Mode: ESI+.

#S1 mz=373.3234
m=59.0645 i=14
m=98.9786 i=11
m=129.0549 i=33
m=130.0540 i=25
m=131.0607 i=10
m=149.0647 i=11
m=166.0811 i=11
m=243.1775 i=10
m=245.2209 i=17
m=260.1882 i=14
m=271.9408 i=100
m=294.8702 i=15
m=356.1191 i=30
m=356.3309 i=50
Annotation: Small ions: 129.0549 C6H9O3+. Elutes at 4.2 min.

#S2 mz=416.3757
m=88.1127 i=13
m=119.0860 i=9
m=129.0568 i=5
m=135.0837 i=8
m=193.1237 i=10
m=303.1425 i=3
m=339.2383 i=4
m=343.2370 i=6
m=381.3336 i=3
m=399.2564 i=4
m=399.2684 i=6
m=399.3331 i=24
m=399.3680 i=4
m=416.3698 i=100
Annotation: Small ions: 119.0860 C9H11+, 88.1127 C5H14N+. Elutes at 4.2 min.

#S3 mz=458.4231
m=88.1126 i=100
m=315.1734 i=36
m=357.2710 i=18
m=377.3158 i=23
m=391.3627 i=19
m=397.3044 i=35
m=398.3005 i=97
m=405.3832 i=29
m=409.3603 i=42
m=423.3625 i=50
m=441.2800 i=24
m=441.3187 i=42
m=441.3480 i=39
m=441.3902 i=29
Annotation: Small ions: 88.1126 C5H14N+. Elutes at 4.3 min.

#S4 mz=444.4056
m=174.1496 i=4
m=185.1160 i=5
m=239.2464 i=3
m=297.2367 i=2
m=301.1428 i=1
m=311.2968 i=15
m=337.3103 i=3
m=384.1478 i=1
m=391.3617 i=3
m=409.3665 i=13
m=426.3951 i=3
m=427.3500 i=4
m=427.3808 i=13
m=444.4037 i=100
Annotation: Best ion formula, uncertain: C26H54NO4+. A better scan would help confirm this. Elutes at 4.3 min.

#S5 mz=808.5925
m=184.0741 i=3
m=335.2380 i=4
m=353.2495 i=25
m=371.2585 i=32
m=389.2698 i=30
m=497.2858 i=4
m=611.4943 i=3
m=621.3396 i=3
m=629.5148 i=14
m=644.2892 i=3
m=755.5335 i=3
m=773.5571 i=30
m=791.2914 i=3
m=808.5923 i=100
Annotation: Fragment formulas: 773.5571 C46H77O9+, 389.2698 C24H37O4+, 371.2585 C24H35O3+. Best ion formula, uncertain: C46H82NO10+. Elutes at 4.7 min.

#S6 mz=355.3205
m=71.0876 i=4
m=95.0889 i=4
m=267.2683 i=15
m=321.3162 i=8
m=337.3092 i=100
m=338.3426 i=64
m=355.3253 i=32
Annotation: Main product ions: 337.3092 C22H41O2+, 267.2683 C18H35O+. Best ion formula, uncertain: C22H43O3+. Elutes at 4.7 min.
Candidates for C22H42O3 [M+H]+, with the chance of each: 4-hydroxybut-2-enyl octadecanoate, CCCCCCCCCCCCCCCCCC(=O)OCC=CCO, p=10%; not listed, p=90%

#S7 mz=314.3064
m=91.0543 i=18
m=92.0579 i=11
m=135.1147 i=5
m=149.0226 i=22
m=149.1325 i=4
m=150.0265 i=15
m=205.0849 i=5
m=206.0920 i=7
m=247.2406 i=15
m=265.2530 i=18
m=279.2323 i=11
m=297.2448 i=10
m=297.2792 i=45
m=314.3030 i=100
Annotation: Ion formula C19H40NO2+; adduct and structure open. A better scan would help confirm this. Elutes at 4.9 min.

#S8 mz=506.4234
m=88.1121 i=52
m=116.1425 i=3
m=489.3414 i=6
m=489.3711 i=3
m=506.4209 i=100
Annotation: Tentative formulas, best first: C31H56NO4+ (score 0.29, explains 43%). Small ions: 116.1425 C7H18N+, 88.1121 C5H14N+. Elutes at 5.0 min.

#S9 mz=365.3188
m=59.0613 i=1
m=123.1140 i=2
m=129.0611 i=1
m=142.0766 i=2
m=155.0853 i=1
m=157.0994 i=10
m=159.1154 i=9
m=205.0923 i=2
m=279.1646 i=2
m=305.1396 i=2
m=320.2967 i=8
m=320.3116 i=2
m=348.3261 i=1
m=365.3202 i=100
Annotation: Neutral losses: CH3NO to 320.2967. Small ions: 155.0853 C12H11+, 59.0613 C2H7N2+. Elutes at 5.3 min.

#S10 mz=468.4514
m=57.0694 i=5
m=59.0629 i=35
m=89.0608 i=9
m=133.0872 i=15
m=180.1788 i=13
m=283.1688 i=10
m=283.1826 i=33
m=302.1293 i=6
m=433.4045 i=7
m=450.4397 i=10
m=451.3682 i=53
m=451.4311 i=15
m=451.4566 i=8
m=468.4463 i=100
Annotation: Neutral losses: H2O to 450.4397. Small ions: 57.0694 C4H9+. Elutes at 5.3 min.

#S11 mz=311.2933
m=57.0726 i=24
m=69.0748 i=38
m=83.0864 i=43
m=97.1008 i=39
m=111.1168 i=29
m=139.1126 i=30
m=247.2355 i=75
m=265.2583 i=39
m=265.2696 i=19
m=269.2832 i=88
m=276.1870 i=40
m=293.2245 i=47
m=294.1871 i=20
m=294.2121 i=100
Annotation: Neutral losses: C2H2O to 269.2832. Small ions: 111.1168 C8H15+, 97.1008 C7H13+, 83.0864 C6H11+. Elutes at 5.3 min.

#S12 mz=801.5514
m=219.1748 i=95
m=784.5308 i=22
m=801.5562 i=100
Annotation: [M+NH4]+ of C48H69N3O6; best candidate, uncertain: Irganox 3114, CC(C)(C)c1cc(Cn2c(=O)n(Cc3cc(C(C)(C)C)c(O)c(C(C)(C)C)c3)c(=O)n(Cc3cc(C(C)(C)C)c(O)c(C(C)(C)C)c3)c2=O)cc(C(C)(C)C)c1O. Likely class: Benzene and substituted derivatives. Elutes at 5.5 min.
Candidates for C48H69N3O6 [M+NH4]+, with the chance of each: Irganox 3114, CC(C)(C)c1cc(Cn2c(=O)n(Cc3cc(C(C)(C)C)c(O)c(C(C)(C)C)c3)c(=O)n(Cc3cc(C(C)(C)C)c(O)c(C(C)(C)C)c3)c2=O)cc(C(C)(C)C)c1O, p=65%; not listed, p=35%

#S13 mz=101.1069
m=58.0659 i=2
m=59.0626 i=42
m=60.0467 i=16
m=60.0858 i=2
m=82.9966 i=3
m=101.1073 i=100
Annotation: Likely formula C5H12N2 ([M+H]+, ion C5H13N2+). Elutes at 5.6 min.

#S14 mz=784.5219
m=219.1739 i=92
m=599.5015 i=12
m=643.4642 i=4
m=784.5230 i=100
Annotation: Likely formula C48H69N3O6 ([M+H]+, ion C48H70N3O6+). Likely class: Benzene and substituted derivatives. Elutes at 5.7 min.
Candidates for C48H69N3O6 [M+H]+, with the chance of each: Irganox 3114, CC(C)(C)c1cc(Cn2c(=O)n(Cc3cc(C(C)(C)C)c(O)c(C(C)(C)C)c3)c(=O)n(Cc3cc(C(C)(C)C)c(O)c(C(C)(C)C)c3)c2=O)cc(C(C)(C)C)c1O, p=30%; not listed, p=70%

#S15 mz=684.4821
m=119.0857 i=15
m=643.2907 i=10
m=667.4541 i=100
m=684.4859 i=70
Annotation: Tentative formulas, best first: C41H66NO7+ (score 0.50, explains 85%). Assuming C41H66NO7+: assigned ions: 667.4541 C41H63O7+, 119.0857 C9H11+. Neutral losses: NH3 to 667.4541. Elutes at 5.7 min.

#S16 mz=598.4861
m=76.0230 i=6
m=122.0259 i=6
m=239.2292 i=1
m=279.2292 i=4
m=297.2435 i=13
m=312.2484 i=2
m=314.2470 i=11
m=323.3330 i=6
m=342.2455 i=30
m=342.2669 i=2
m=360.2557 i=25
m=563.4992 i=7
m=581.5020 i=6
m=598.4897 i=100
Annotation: Peaks explained: 360.2557 C19H38NO3S+, 342.2455 C19H36NO2S+, 314.2470 C21H32NO+, 297.2435 C18H33O3+. Best ion formula, uncertain: C35H68NO4S+. Likely class: Carboxylic acids and derivatives. Elutes at 5.9 min.
Candidates for C35H67NO4S [M+H]+, with the chance of each: 2-[di(hexadecanoyl)amino]-3-sulfanylpropanoic acid, CCCCCCCCCCCCCCCC(=O)N(C(=O)CCCCCCCCCCCCCCC)C(CS)C(=O)O, p=24%; 2-(hexadecanoylamino)-3-hexadecanoylsulfanylpropanoic acid, CCCCCCCCCCCCCCCC(=O)NC(CSC(=O)CCCCCCCCCCCCCCC)C(=O)O, p=13%; not listed, p=63%

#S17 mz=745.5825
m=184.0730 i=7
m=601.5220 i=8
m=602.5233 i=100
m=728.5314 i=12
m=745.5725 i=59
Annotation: Best ion formula, uncertain: C41H82N2O7P+. Elutes at 5.9 min.

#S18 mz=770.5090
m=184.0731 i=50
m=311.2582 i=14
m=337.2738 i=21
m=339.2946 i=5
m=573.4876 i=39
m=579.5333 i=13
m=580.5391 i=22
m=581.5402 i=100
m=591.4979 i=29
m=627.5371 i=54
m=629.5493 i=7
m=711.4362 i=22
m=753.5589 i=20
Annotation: Best ion formula, uncertain: C43H74NNaO7P+. This ion alone may not settle the call. Elutes at 6.3 min.

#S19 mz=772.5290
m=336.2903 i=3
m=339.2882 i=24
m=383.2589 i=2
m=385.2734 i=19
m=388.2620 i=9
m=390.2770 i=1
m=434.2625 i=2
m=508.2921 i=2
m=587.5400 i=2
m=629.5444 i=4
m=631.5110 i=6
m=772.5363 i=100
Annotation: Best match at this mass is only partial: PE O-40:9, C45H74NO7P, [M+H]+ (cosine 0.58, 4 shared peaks). Neutral losses: C2H8NO4P to 631.5110. Elutes at 6.4 min.

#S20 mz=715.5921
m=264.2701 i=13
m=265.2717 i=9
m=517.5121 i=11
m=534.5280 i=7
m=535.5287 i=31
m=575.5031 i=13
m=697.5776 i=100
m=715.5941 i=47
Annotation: Best ion formula, uncertain: C41H80NO8+. The selected precursor is its M+1 isotope peak. Elutes at 6.5 min.

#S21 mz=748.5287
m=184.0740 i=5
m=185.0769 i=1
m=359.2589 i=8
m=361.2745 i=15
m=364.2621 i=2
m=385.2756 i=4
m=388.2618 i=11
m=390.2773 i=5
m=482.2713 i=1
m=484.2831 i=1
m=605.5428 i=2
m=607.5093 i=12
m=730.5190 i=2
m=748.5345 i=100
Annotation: Tentative formulas, best first: C43H75NO7P+ (score 0.93, explains 94%). Top candidate: [M+H]+ of C43H74NO7P. Assuming C43H75NO7P+: fragments: 607.5093 C41H67O3+, 361.2745 C23H37O3+. Neutral losses: H2O to 730.5190, C2H8NO4P to 607.5093. Elutes at 6.5 min.

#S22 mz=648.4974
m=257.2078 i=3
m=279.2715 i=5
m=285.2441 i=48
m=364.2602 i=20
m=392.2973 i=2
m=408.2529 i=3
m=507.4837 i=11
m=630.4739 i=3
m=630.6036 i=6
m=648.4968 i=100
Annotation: Likely formula C35H70NO7P ([M+H]+, ion C35H71NO7P+). Likely class: Glycerophospholipids. A better scan would help confirm this. Elutes at 6.5 min.

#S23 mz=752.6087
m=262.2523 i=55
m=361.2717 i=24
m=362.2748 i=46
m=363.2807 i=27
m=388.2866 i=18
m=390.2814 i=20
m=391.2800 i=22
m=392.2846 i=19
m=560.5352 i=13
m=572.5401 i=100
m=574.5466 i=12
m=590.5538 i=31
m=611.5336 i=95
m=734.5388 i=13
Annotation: Best ion formula, uncertain: C44H82NO8+. A better scan would help confirm this. Elutes at 6.7 min.

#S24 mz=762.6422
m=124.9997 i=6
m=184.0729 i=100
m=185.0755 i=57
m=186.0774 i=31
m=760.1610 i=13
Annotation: Best ion formula, uncertain: C42H87N3O6P+. The selected precursor is its M+2 isotope peak. Elutes at 6.8 min.

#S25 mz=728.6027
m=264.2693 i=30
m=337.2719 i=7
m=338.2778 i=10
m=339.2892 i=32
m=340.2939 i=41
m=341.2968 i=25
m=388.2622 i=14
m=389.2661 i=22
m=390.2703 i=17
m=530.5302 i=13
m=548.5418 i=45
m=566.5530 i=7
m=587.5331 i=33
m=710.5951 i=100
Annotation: Peaks explained: 710.5951 C42H80NO7+, 548.5418 C36H70NO2+. Probably HexCer 36:1;O2, C42H81NO8, as [M+H]+. Elutes at 6.9 min.

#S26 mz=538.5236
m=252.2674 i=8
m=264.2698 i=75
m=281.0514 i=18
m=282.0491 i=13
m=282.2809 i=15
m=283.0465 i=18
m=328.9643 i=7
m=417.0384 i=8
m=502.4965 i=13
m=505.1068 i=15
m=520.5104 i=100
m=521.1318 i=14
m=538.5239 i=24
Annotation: Likely formula C34H67NO3 ([M+H]+, ion C34H68NO3+). A better scan would help confirm this. Elutes at 6.9 min.

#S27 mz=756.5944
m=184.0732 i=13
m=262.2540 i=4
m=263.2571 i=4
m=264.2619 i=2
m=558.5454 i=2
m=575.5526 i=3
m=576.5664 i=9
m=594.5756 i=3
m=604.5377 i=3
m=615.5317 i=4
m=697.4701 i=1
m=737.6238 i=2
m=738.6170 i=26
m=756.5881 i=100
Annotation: Assigned ions: 615.5317 C40H71O4+, 184.0732 C5H15NO4P+. Best ion formula, uncertain: C43H83NO7P+. Elutes at 7.0 min.

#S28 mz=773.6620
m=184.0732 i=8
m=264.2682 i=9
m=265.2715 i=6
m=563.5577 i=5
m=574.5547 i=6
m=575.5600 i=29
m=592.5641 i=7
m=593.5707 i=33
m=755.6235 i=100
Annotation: Best ion formula, uncertain: C44H89N2O8+. This ion alone may not settle the call. Elutes at 7.3 min.

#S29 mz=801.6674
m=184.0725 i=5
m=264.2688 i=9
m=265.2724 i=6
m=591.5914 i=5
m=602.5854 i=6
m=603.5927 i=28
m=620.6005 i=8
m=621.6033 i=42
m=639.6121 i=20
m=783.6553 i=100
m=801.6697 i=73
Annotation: Neutral losses: H2O to 783.6553, C6H10O5 to 639.6121, C6H12O6 to 621.6033. Elutes at 7.7 min.

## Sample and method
Sample origin: Mus musculus
Material: sciatic nerve
Treatment: high-fat diet plus streptozotocin
Strain: C57BL/6
Time: 16 weeks of age
Project: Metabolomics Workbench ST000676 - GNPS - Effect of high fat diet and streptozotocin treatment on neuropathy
